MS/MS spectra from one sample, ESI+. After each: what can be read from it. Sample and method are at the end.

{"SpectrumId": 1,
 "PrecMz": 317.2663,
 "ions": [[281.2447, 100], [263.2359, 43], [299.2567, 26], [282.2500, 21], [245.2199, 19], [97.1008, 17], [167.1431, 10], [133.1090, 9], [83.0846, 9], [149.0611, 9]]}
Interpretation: Tentatively 10,12-dihydroxyoctadecanoic acid, CCCCCCC(O)CC(O)CCCCCCCCC(=O)O or a related isomer (C18H36O4, [M+H]+). Class: Fatty Acyls. RT 5.9 min.
Ranked candidates for C18H36O4 [M+H]+: 9,10-Dihydroxystearic acid, CCCCCCCCC(O)C(O)CCCCCCCC(=O)O, p=11%; 10,13-dihydroxyoctadecanoic acid, CCCCCC(O)CCC(O)CCCCCCCCC(=O)O, p=8%; 8,11-dihydroxyoctadecanoic acid, CCCCCCCC(O)CCC(O)CCCCCCC(=O)O, p=6%; 10,12-dihydroxyoctadecanoic acid, CCCCCCC(O)CC(O)CCCCCCCCC(=O)O, p=6%; 9,12-dihydroxy stearic acid, CCCCCCC(O)CCC(O)CCCCCCCC(=O)O, p=5%; something else, p=64%
Peaks: 83.0846 C6H11+; 97.1008 C7H13+; 167.1431 C11H19O+ loss of C7H18O3; 263.2359 C18H31O+ loss of 3 H2O; 281.2447 C18H33O2+ loss of 2 H2O; 299.2567 C18H35O3+ loss of H2O

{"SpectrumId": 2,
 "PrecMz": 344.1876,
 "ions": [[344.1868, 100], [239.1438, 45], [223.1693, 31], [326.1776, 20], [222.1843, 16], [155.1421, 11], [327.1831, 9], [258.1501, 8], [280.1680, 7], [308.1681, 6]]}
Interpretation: Ion C17H30NO4S+, likely [M+H]+ of C17H29NO4S; structure open. RT 5.4 min.
Peaks: 155.1421 C10H19O+ loss of C7H11NO3S; 222.1843 C14H24NO+ loss of C3H6O3S; 223.1693 C14H23O2+ loss of C3H7NO2S; 239.1438 C14H23OS+ loss of C3H7NO3; 258.1501 C13H24NO2S+ loss of C4H6O2; 308.1681 C17H26NO2S+ loss of 2 H2O; 326.1776 C17H28NO3S+ loss of H2O; 344.1868 precursor

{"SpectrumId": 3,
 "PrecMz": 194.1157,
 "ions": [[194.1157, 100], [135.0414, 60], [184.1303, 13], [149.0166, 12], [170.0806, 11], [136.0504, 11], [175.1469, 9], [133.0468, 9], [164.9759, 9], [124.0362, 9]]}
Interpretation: Ion formula probably C11H16NO2+. A better scan would help confirm this. RT 5.8 min.

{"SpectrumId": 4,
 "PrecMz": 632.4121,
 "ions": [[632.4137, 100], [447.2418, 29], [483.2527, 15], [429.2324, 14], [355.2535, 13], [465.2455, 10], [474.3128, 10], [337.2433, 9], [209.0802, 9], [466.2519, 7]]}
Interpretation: Unknown. RT 5.3 min.

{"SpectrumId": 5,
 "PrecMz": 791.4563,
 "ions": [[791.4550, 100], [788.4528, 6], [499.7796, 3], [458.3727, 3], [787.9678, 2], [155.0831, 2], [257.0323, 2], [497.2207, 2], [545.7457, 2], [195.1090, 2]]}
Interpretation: Ion formula C41H68NaO13+; adduct and structure open. This ion alone may not settle the call. RT 5.5 min.

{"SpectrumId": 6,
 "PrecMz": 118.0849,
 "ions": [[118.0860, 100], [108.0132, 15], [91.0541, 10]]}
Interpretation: Ion formula probably C5H12NO2+. A better scan would help confirm this. RT 5.4 min.

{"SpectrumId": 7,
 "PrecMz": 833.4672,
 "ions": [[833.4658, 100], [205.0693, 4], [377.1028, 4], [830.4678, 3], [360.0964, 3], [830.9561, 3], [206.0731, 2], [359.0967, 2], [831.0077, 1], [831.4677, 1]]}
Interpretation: Ion formula C43H70NaO14+; adduct and structure open. This ion alone may not settle the call. RT 5.9 min.

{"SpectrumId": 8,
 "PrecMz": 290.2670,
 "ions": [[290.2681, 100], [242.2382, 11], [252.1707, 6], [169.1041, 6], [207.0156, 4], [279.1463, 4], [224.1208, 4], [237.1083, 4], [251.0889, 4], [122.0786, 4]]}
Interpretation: Ion formula probably C16H36NO3+. A better scan would help confirm this. RT 5.7 min.

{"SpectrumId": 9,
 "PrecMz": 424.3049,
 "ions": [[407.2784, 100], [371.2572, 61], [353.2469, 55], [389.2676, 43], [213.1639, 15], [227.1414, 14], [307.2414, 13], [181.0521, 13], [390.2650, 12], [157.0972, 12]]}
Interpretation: Ion formula probably C24H42NO5+. RT 5.2 min.
Peaks: 213.1639 C16H21+; 227.1414 C16H19O+ loss of C8H23NO4; 307.2414 C23H31+ loss of CH11NO5; 353.2469 C24H33O2+ loss of H9NO3; 371.2572 C24H35O3+ loss of 2 H2O + NH3; 389.2676 C24H37O4+ loss of H2O + NH3; 407.2784 C24H39O5+ loss of NH3

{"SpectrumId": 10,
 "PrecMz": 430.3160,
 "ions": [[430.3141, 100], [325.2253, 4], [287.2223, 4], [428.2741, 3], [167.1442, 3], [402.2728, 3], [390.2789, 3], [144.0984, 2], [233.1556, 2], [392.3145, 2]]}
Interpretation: Ion formula C23H44NO6+; adduct and structure open. A better scan would help confirm this. RT 5.6 min.

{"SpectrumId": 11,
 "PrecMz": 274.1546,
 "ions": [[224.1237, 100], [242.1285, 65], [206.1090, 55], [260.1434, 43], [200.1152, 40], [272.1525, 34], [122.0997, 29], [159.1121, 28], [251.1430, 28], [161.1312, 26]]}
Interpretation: Mass differences fit CH4O to 242.1285. Low-mass fragments fit 161.1312 C12H17+. RT 5.0 min.

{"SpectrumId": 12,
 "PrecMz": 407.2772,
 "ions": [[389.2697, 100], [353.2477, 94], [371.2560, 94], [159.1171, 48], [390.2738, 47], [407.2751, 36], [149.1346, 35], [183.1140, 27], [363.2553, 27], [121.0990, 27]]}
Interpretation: Ion formula C24H39O5+; adduct and structure open. RT 5.5 min.

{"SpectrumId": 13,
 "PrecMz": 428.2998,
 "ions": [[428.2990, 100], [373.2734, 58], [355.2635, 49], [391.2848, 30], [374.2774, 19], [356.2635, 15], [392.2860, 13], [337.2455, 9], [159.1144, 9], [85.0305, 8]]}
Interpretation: Ion formula C23H42NO6+; adduct and structure open. A better scan would help confirm this. Some main peaks are unassigned, so the spectrum may be mixed. RT 5.3 min.

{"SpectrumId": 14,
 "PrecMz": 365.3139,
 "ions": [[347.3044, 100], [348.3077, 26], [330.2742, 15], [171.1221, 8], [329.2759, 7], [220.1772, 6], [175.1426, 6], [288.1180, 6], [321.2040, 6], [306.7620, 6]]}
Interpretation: Ion formula C22H41N2O2+; adduct and structure open. A better scan would help confirm this. RT 5.6 min.
Peaks: 175.1426 C8H19N2O2+ loss of C14H22; 330.2742 C22H36NO+ loss of H2O + NH3; 347.3044 C22H39N2O+ loss of H2O

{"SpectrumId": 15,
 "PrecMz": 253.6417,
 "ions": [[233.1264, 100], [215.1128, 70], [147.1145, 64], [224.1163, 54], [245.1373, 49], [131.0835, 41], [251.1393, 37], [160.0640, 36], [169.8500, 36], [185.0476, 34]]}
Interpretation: No confident match or formula. RT 5.6 min.

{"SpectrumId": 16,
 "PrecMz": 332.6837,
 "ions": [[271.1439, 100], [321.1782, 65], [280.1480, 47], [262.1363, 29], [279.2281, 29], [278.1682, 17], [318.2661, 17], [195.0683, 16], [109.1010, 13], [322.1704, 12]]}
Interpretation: Low-mass fragments fit 109.1010 C8H13+. RT 5.8 min.

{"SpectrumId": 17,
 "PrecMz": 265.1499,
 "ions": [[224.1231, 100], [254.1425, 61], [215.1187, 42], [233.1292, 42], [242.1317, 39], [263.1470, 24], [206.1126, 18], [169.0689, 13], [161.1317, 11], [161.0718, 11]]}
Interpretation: No confident match or formula. RT 5.6 min.

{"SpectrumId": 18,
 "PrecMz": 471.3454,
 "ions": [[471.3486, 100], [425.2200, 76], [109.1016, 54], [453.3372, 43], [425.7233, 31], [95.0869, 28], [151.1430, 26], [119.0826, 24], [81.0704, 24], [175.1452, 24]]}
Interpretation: Low-mass fragments fit 109.1016 C8H13+, 81.0704 C6H9+. RT 5.8 min.

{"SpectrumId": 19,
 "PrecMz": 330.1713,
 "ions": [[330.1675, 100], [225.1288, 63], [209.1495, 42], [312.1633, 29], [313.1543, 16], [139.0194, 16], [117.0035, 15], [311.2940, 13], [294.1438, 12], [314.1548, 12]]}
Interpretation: Ion formula probably C16H28NO4S+. A better scan would help confirm this. RT 5.0 min.

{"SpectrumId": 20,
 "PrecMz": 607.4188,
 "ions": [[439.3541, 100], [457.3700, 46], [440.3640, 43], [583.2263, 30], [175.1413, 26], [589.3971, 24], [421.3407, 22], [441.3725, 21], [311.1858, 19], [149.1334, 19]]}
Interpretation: Ion formula probably C35H59O8+. Some main peaks are unassigned, so the spectrum may be mixed. RT 5.5 min.

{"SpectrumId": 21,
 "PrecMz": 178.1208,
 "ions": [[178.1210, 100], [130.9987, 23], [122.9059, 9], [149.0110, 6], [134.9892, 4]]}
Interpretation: Ion formula probably C11H16NO+. A better scan would help confirm this. RT 5.4 min.

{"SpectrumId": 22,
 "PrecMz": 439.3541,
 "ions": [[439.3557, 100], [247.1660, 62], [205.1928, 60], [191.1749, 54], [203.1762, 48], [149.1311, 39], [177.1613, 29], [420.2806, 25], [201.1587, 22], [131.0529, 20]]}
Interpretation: Ion formula probably C30H47O2+. Some main peaks are unassigned, so the spectrum may be mixed. RT 5.4 min.

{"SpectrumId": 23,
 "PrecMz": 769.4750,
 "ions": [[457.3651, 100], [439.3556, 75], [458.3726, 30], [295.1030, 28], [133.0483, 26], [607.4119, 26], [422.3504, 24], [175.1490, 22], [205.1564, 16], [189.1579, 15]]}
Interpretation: Ion formula probably C41H69O13+. A better scan would help confirm this. RT 5.5 min.
Peaks: 133.0483 C5H9O4+; 205.1564 C14H21O+; 439.3556 C30H47O2+; 457.3651 C30H49O3+; 607.4119 C35H59O8+ loss of C6H10O5

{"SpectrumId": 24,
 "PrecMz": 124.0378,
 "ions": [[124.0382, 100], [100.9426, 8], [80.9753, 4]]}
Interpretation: Ion formula probably C6H6NO2+. A better scan would help confirm this. RT 5.5 min.

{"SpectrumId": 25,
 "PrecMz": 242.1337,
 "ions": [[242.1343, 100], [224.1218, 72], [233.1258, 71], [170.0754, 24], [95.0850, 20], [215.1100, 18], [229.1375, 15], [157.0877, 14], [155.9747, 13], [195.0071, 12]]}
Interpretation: Mass differences fit H2O to 224.1218. Low-mass fragments fit 95.0850 C7H11+. RT 5.7 min.

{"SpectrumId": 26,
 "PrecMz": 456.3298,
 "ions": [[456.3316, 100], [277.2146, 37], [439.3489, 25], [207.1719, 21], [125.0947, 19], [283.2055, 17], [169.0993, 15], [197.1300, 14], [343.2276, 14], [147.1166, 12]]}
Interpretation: Ion formula probably C25H46NO6+. A better scan would help confirm this. RT 6.0 min.

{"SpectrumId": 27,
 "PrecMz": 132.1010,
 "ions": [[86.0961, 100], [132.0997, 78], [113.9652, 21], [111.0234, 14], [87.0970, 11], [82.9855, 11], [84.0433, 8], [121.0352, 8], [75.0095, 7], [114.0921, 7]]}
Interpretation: Tentatively Leucine, CC(C)CC(N)C(=O)O or a related isomer (C6H13NO2, [M+H]+). A better scan would help confirm this. RT 5.6 min.
Ranked candidates for C6H13NO2 [M+H]+: Leucine, CC(C)CC(N)C(=O)O, p=67%; Isoleucine, CCC(C)C(N)C(=O)O, p=4%; something else, p=29%
Peaks: 84.0433 C4H6NO+ loss of C2H8O; 86.0961 C5H12N+ loss of CH2O2; 132.0997 precursor

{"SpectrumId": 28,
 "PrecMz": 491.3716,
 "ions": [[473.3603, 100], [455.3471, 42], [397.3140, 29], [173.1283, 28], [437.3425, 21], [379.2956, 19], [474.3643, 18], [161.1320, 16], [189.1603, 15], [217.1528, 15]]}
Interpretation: Ion C30H51O5+, likely [M+H]+ of C30H50O5; structure open. RT 5.7 min.
Peaks: 161.1320 C12H17+; 379.2956 C27H39O+ loss of C3H12O4; 455.3471 C30H47O3+ loss of 2 H2O; 473.3603 C30H49O4+ loss of H2O

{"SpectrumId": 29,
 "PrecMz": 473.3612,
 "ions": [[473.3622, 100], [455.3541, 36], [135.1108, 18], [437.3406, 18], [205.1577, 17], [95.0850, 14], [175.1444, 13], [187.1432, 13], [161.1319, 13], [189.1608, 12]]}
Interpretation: Ion formula C30H49O4+; adduct and structure open. RT 5.8 min.
Peaks: 95.0850 C7H11+; 161.1319 C12H17+; 189.1608 C14H21+; 205.1577 C14H21O+; 437.3406 C30H45O2+ loss of 2 H2O; 473.3622 precursor

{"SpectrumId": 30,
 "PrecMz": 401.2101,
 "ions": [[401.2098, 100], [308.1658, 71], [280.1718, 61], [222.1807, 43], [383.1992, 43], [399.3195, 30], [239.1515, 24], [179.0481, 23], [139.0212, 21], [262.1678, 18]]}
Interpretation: Ion C19H33N2O5S+, likely [M+H]+ of C19H32N2O5S; structure open. A better scan would help confirm this. RT 5.4 min.
Peaks: 139.0212 C7H7OS+; 239.1515 C16H19N2+ loss of C3H14O5S; 280.1718 C16H26NOS+ loss of C3H7NO4; 308.1658 C17H26NO2S+ loss of C2H7NO3; 383.1992 C19H31N2O4S+ loss of H2O; 401.2098 precursor

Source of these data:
Sample origin: Mus musculus
MS platform: maXis
Preparation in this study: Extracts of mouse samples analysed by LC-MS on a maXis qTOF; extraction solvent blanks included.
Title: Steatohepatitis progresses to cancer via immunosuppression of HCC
Keywords: HCC, NAFLD, NASH
Repository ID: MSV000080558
